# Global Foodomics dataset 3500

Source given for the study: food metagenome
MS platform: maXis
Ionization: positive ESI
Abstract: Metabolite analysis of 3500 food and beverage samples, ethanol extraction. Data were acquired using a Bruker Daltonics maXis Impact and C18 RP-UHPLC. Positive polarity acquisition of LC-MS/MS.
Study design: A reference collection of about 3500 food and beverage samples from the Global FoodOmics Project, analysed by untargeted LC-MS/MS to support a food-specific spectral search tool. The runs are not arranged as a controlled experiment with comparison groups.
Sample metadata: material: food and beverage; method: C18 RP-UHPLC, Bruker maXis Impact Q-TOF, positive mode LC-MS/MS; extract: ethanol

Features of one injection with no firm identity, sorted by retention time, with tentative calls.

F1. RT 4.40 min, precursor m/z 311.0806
92.049 16 C6H6N+ from *c1ccc(N)cc1
108.043 43 C6H6NO+
127.050 9
141.052 4
154.062 8
155.067 5
156.011 32 C6H6NO2S+ from *S(=O)(=O)c1ccc(N)cc1
156.076 100 C6H10N3O2+ from *Nc1cc(OC)nc(OC)n1
157.013 4
157.080 10
173.058 12
218.023 9
230.080 5
236.030 4
245.103 9
311.080 18 precursor
Likely Sulfadimethoxine, COc1cc(NS(=O)(=O)c2ccc(N)cc2)nc(OC)n1 (C12H14N4O4S, [M+H]+). Likely class: Benzene and substituted derivatives. Estimated probability 0.79.
Candidates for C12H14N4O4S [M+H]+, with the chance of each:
- 0.79 Sulfadimethoxine, COc1cc(NS(=O)(=O)c2ccc(N)cc2)nc(OC)n1
- 0.09 sulphamoprine, COc1cc(OC)nc(NS(=O)(=O)c2ccc(N)cc2)n1
- 0.05 Sulfadoxine, COc1ncnc(NS(=O)(=O)c2ccc(N)cc2)c1OC
- 0.07 not listed

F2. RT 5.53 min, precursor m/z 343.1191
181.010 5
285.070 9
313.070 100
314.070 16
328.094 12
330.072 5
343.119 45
Tentative composition C19H19O6+. A better scan would help confirm this.

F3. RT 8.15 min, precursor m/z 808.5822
86.095 4
146.980 92 C2H5NaO4P+
147.984 4
164.990 5
184.072 5
265.251 7 C18H33O+
467.250 5 C23H41NaO6P+
504.345 11
526.326 5 C28H49NO6P+
603.535 35
604.540 14
625.518 54 C41H69O4+
626.517 28 C35H74NNaO4P+
627.517 6
749.508 60
750.507 25 C41H76NaO8P+•
751.516 7 C41H77NaO8P+ (loss of C3H7N)
752.533 3
808.582 100 precursor
Ion C44H84NNaO8P+, likely [M+Na]+ of C44H84NO8P; structure open. Likely class: Glycerophospholipids. Estimated probability 0.71.

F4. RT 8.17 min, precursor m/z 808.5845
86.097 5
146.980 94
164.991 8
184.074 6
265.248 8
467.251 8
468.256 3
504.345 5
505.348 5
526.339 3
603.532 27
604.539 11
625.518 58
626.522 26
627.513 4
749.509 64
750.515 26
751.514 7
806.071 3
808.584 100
Precursor loses C3H9N to 749.509. Small ions: 86.097 C5H12N+.

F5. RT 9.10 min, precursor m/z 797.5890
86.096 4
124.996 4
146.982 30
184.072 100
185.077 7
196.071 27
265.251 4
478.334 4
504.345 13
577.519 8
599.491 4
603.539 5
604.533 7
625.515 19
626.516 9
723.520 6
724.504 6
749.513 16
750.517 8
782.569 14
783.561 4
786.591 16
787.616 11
Tentative composition C45H83NO8P+.

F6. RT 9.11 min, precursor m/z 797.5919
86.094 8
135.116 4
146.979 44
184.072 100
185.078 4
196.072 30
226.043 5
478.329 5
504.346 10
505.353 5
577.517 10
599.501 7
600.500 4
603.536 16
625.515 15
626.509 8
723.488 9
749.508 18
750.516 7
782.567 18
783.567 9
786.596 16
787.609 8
Tentative composition C45H83NO8P+.

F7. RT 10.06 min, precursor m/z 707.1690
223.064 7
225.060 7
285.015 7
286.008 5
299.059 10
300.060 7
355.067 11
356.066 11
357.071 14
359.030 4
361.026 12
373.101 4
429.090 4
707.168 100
Likely siloxane background ion. A better scan would help confirm this. Estimated probability 0.93.

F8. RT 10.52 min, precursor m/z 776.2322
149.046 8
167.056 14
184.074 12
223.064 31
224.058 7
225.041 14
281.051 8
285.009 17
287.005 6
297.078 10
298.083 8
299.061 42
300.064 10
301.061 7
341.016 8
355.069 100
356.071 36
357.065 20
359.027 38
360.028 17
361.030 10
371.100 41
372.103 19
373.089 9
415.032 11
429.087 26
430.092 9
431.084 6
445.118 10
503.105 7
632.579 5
Likely siloxane background ion. Estimated probability 0.95.

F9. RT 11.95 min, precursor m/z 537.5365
281.294 13 C18H37N2+
282.279 100 C18H36NO+
283.282 22
299.306 24
300.308 6
537.536 4 precursor
Tentatively N-[2-(hexadecanoylamino)ethyl]hexadecanamide, CCCCCCCCCCCCCCCC(=O)NCCNC(=O)CCCCCCCCCCCCCCC or a related isomer (C34H68N2O2, [M+H]+). Likely class: Fatty Acyls. A better scan would help confirm this. Estimated probability 0.64.
Candidates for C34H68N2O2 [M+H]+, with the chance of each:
- 0.64 N-[2-(hexadecanoylamino)ethyl]hexadecanamide, CCCCCCCCCCCCCCCC(=O)NCCNC(=O)CCCCCCCCCCCCCCC
- 0.36 not listed

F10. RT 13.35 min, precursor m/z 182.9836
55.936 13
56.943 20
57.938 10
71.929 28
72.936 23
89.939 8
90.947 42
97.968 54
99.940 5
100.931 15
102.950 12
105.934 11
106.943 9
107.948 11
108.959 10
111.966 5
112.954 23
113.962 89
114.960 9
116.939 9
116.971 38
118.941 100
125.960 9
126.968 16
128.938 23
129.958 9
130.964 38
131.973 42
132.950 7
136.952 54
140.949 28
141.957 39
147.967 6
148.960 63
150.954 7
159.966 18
Likely inorganic or metal-containing ion. Estimated probability 0.80.
